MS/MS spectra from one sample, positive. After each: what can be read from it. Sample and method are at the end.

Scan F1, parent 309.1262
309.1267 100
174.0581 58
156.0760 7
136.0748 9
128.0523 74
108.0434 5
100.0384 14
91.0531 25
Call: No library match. Formula: undetermined. Small ions: 136.0748 C8H10NO+, 108.0434 C6H6NO+, 100.0384 C4H6NO2+, 91.0531 C7H7+. RT 5.0 min.

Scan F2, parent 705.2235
353.1164 100
309.1268 46
263.1211 9 C10H19N2O6+
177.1020 9
174.0581 47
160.0423 50 C6H10NO2S+
128.0520 9 C6H10NS+
Call: Best ion formula, uncertain: C32H41N4O10S2+. Likely class: Carboxylic acids and derivatives. RT 5.0 min.

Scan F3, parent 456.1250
456.1247 5 C19H26N3O6S2+ precursor
335.1067 9 C13H23N2O4S2+
297.0907 15
217.0636 14 C16H9O+
176.0702 28 C10H10NO2+
160.0424 100 C6H10NO2S+
122.0262 10 C3H8NO2S+
114.0362 19 C5H8NS+
91.0537 6 C7H7+
Call: [M+H]+ of C19H25N3O6S2; a weak lead is benzylpenicilloyl-cysteine, CC1(C)SC(C(NC(=O)Cc2ccccc2)C(=O)NC(CS)C(=O)O)NC1C(=O)O or something close to it. Likely class: Carboxylic acids and derivatives. RT 5.8 min.
Candidates for C19H25N3O6S2 [M+H]+, with the chance of each: benzylpenicilloyl-cysteine, CC1(C)SC(C(NC(=O)Cc2ccccc2)C(=O)NC(CS)C(=O)O)NC1C(=O)O, p=59%; other, p=41%

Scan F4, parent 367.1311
367.1322 35 C17H23N2O5S+ precursor
335.1060 28
220.0424 21
217.0639 26 C16H9O+
208.0966 13
203.0814 10
202.0317 16
200.0377 6
185.0704 5 C11H9N2O+
176.0703 5
172.0424 6
161.0452 7
160.0420 100 C6H10NO2S+
116.0696 6 C5H10NO2+
114.0361 32 C5H8NS+
91.0530 30 C7H7+
87.0249 6 C4H7S+
70.0634 8
Call: Tentatively COC(=O)C(NC(=O)Cc1ccccc1)C1NC(C(=O)O)C(C)(C)S1 (C17H22N2O5S, [M+H]+). Likely class: Carboxylic acids and derivatives. RT 6.1 min.
Candidates for C17H22N2O5S [M+H]+, with the chance of each: COC(=O)C(NC(=O)Cc1ccccc1)C1NC(C(=O)O)C(C)(C)S1, p=70%; other, p=30%

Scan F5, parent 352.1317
335.1061 14
261.0214 11
189.0690 7 C15H9+
176.0700 80 C10H10NO2+
160.0422 100 C6H10NO2S+
141.0696 4 C11H9+
114.0362 32 C5H8NS+
91.0529 12 C7H7+
Call: Likely Penicillin G, CC1(C)SC2C(NC(=O)Cc3ccccc3)C(=O)N2C1C(=O)O or a close isomer (C16H18N2O4S, [M+NH4]+). Likely class: Peptidomimetics. RT 6.1 min.
Candidates for C16H18N2O4S [M+NH4]+, with the chance of each: Penicillin G, CC1(C)SC2C(NC(=O)Cc3ccccc3)C(=O)N2C1C(=O)O, p=86%; other, p=14%

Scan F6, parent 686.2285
357.0869 5
335.1061 59 C13H23N2O4S2+
176.0703 70 C10H10NO2+
160.0423 100 C6H10NO2S+
Call: [2M+NH4]+ of C16H18N2O4S; a weak lead is Penicillin G, CC1(C)SC2C(NC(=O)Cc3ccccc3)C(=O)N2C1C(=O)O or something close to it. This ion alone may not settle the call. RT 6.2 min.

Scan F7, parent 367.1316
367.1318 42 C17H23N2O5S+ precursor
335.1057 32
232.0635 6
220.0426 20
217.0640 26 C16H9O+
208.0963 14
203.0814 9
202.0319 16
200.0375 6
176.0702 5 C10H10NO2+
172.0423 6 C7H10NO2S+
161.0450 7
160.0420 100 C6H10NO2S+
116.0696 5 C5H10NO2+
114.0364 27 C5H8NS+
91.0531 25 C7H7+
87.0251 5 C4H7S+
70.0635 7
Call: Tentatively COC(=O)C(NC(=O)Cc1ccccc1)C1NC(C(=O)O)C(C)(C)S1 (C17H22N2O5S, [M+H]+). Likely class: Carboxylic acids and derivatives. This scan alone may not settle the call. RT 6.6 min.
Candidates for C17H22N2O5S [M+H]+, with the chance of each: COC(=O)C(NC(=O)Cc1ccccc1)C1NC(C(=O)O)C(C)(C)S1, p=62%; other, p=38%

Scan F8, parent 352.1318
335.1063 12
176.0701 78 C10H10NO2+
160.0422 100 C6H10NO2S+
114.0364 33 C5H8NS+
91.0530 11 C7H7+
Call: Likely Penicillin G, CC1(C)SC2C(NC(=O)Cc3ccccc3)C(=O)N2C1C(=O)O or a close isomer (C16H18N2O4S, [M+NH4]+). Likely class: Peptidomimetics. RT 6.6 min.
Candidates for C16H18N2O4S [M+NH4]+, with the chance of each: Penicillin G, CC1(C)SC2C(NC(=O)Cc3ccccc3)C(=O)N2C1C(=O)O, p=86%; other, p=14%

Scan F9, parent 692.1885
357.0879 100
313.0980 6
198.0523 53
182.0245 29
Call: Best ion formula, uncertain: C32H36N4NaO8S2+. The selected precursor is its M+1 isotope peak. RT 6.7 min.

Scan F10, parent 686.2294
352.1329 5
335.1060 65 C13H23N2O4S2+
176.0705 70
160.0424 100 C6H10NO2S+
Call: Likely Penicillin G, CC1(C)SC2C(NC(=O)Cc3ccccc3)C(=O)N2C1C(=O)O or a close isomer (C16H18N2O4S, [2M+NH4]+). This ion alone may not settle the call. RT 6.7 min.

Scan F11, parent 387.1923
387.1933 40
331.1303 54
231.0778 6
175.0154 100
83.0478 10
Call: Best ion formula, uncertain: C21H27N2O5+. This scan alone may not settle the call. RT 9.9 min.

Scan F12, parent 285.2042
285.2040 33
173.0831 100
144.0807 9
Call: Best ion formula, uncertain: C19H26NO+. The selected precursor is its M+1 isotope peak. RT 11.0 min.

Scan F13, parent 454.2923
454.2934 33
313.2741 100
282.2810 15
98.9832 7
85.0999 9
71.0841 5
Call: Ion formula C21H45NO7P+; adduct and structure open. RT 11.6 min.

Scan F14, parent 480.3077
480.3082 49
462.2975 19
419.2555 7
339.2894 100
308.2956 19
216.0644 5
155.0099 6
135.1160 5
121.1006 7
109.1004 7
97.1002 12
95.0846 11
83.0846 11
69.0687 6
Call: Ion formula C23H47NO7P+; adduct and structure open. RT 12.0 min.

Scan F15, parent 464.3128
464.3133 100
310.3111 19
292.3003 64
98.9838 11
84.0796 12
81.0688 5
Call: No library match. Formula: undetermined. Small ions: 84.0796 C5H10N+, 81.0688 C6H9+. RT 12.3 min.

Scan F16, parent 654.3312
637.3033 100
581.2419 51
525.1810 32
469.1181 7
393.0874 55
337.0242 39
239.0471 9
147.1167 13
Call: Best ion formula, uncertain: C33H54NO8P2+. RT 15.7 min.

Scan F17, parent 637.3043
637.3040 100 C33H51O8P2+ precursor
581.2415 25
525.1786 17
393.0862 42
337.0233 57 C18H10O5P+
239.0468 12
163.0151 4 C5H8O4P+
147.1165 19 C11H15+
83.0483 4 C5H7O+
Call: Tentatively CC(C)(C)c1ccc(OP2(=O)OCC3(CO2)COP(=O)(Oc2ccc(C(C)(C)C)cc2C(C)(C)C)OC3)c(C(C)(C)C)c1 (C33H50O8P2, [M+H]+). RT 15.7 min.
Candidates for C33H50O8P2 [M+H]+, with the chance of each: CC(C)(C)c1ccc(OP2(=O)OCC3(CO2)COP(=O)(Oc2ccc(C(C)(C)C)cc2C(C)(C)C)OC3)c(C(C)(C)C)c1, p=64%; other, p=36%

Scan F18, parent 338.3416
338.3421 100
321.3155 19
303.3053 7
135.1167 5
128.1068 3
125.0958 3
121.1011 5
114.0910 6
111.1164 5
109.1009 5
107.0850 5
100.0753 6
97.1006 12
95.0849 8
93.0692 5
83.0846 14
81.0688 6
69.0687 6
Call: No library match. Formula: undetermined. Small ions: 125.0958 C8H13O+, 114.0910 C6H12NO+, 111.1164 C8H15+, 109.1009 C8H13+, 107.0850 C8H11+, 100.0753 C5H10NO+, 97.1006 C7H13+, 95.0849 C7H11+, 93.0692 C7H9+, 83.0846 C6H11+, 81.0688 C6H9+. RT 17.7 min.

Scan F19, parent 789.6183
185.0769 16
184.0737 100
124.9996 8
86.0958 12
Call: Likely the lipid PC 36:1 (C44H86NO8P, [M+H]+). The selected precursor is its M+1 isotope peak. RT 19.2 min.

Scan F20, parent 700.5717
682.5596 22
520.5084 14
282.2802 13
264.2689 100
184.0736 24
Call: Ion formula C40H78NO8+; adduct and structure open. This scan alone may not settle the call. RT 19.3 min.

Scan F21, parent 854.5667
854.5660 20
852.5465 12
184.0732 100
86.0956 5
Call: Best ion formula, uncertain: C48H82NNaO8P+. This ion alone may not settle the call. RT 19.7 min.

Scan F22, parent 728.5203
728.5188 23 C40H75NO8P+ precursor
726.5019 11
184.0733 100 C12H10NO+
86.0960 5 C5H12N+
Call: Likely the lipid PC 32:3 (C40H74NO8P, [M+H]+). This scan alone may not settle the call. RT 19.8 min.

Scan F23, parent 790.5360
790.5367 25 C45H77NO8P+ precursor
788.6122 16
649.5181 21
184.0734 100 C12H10NO+
119.0850 4 C9H11+
95.0849 5 C7H11+
86.0955 5 C5H12N+
81.0687 4 C6H9+
Call: Ion formula C45H77NO8P+; adduct and structure open. Likely class: Glycerophospholipids. This scan alone may not settle the call. RT 20.4 min.

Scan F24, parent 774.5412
774.5393 11 C45H77NO7P+ precursor
772.5868 10
385.2737 8
184.0736 100 C12H10NO+
Call: Best ion formula, uncertain: C45H77NO7P+. RT 21.5 min.

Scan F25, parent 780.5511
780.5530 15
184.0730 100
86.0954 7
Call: Best ion formula, uncertain: C44H79NO8P+. This scan alone may not settle the call. RT 21.5 min.

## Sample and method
Source: Mus musculus
Acquired on: impact II
Preparation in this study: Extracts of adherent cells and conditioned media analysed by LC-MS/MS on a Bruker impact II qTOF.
Time: 3 h post exposure
Material: cells
Dose: MOI 20
Treatment: exposed to B. thailandensis
Strain: RAW264.7
Dataset: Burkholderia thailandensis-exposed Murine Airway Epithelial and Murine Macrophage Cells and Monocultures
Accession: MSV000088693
